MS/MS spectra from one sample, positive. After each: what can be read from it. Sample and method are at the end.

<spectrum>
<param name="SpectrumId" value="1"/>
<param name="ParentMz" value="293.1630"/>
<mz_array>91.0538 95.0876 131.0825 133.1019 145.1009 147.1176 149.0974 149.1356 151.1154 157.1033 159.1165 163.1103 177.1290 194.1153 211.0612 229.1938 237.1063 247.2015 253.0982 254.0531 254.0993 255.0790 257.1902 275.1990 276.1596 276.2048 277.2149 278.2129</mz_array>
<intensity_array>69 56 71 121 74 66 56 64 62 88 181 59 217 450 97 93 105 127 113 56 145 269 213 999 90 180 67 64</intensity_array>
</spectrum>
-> Fragments with one fitting formula: 159.1165 C12H15+, 147.1176 C11H15+, 145.1009 C11H13+, 133.1019 C10H13+, 91.0538 C7H7+. Formula: undetermined. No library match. RT 4.9 min.

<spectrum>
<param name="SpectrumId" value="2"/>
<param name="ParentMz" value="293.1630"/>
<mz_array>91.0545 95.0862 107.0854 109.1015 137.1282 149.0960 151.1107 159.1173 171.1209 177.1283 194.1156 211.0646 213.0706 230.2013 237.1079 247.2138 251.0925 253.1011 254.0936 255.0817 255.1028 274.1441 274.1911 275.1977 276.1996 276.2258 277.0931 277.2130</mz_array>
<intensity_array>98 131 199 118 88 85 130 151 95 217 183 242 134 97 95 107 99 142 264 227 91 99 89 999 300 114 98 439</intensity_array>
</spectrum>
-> Fragments with one fitting formula: 159.1173 C12H15+, 109.1015 C8H13+, 107.0854 C8H11+, 95.0862 C7H11+, 91.0545 C7H7+. Formula: undetermined. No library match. RT 4.9 min.

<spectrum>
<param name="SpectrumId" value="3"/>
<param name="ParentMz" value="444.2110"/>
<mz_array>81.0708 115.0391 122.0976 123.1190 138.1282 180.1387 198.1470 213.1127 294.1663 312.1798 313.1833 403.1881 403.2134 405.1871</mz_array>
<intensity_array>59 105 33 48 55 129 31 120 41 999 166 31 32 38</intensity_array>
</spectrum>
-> Fragments with one fitting formula: 138.1282 C9H16N+, 115.0391 C5H7O3+, 81.0708 C6H9+. Formula: undetermined. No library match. RT 4.9 min.

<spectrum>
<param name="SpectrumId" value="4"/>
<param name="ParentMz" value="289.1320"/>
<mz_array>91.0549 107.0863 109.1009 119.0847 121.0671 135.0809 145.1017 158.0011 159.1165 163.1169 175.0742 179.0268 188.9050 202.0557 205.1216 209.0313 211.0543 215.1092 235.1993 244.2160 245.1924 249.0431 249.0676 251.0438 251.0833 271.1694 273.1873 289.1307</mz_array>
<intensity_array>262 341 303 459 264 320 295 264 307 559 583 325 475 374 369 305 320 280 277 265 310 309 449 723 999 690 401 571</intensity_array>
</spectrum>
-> Fragments with one fitting formula: 159.1165 C12H15+, 145.1017 C11H13+, 135.0809 C9H11O+, 109.1009 C8H13+, 107.0863 C8H11+, 91.0549 C7H7+. Formula: undetermined. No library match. RT 4.9 min.

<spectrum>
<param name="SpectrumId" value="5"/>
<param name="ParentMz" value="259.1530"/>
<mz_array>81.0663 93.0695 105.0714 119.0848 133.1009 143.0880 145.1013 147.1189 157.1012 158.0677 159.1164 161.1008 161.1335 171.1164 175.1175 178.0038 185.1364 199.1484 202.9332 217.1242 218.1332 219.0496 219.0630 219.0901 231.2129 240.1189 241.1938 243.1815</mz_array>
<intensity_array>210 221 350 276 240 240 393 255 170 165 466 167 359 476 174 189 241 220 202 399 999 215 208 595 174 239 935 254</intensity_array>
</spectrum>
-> Fragments with one fitting formula: 171.1164 C13H15+, 161.1335 C12H17+, 157.1012 C12H13+, 145.1013 C11H13+, 133.1009 C10H13+, 93.0695 C7H9+. Formula: undetermined. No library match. RT 4.9 min.

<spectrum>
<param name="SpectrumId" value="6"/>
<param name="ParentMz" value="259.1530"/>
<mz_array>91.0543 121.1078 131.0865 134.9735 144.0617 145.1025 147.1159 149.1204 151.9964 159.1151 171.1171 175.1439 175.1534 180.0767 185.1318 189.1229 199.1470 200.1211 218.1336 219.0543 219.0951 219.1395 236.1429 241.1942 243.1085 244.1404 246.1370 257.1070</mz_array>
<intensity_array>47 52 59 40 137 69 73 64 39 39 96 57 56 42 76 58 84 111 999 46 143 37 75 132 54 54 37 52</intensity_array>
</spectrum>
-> Fragments with one fitting formula: 171.1171 C13H15+, 131.0865 C10H11+. Formula: undetermined. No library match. RT 5.0 min.

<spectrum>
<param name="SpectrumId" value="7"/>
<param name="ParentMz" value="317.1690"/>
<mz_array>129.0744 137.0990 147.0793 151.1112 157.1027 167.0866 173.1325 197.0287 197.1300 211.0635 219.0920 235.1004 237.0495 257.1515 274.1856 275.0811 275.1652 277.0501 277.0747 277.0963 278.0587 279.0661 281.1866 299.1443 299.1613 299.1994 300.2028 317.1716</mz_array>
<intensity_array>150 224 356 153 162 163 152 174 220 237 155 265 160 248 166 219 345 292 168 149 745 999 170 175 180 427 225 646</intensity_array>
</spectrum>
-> Fragments with one fitting formula: 173.1325 C13H17+, 167.0866 C13H11+. Formula: undetermined. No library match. RT 5.0 min.

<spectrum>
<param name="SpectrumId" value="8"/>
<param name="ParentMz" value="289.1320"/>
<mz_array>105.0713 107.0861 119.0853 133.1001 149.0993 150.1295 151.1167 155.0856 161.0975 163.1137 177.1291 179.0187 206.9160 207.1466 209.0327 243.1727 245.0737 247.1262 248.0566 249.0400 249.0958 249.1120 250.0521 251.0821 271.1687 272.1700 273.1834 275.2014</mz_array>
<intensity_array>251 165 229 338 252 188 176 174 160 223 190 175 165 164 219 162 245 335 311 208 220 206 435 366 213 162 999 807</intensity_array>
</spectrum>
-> Fragments with one fitting formula: 155.0856 C12H11+, 119.0853 C9H11+, 107.0861 C8H11+. Formula: undetermined. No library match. RT 5.0 min.

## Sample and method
Species: Lecanicillium psalliotae
Acquired on: Xevo TQ MS
This injection: strain: H35; medium: white rice
Dataset: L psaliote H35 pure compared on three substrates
Keywords: Hyperparasite fungi
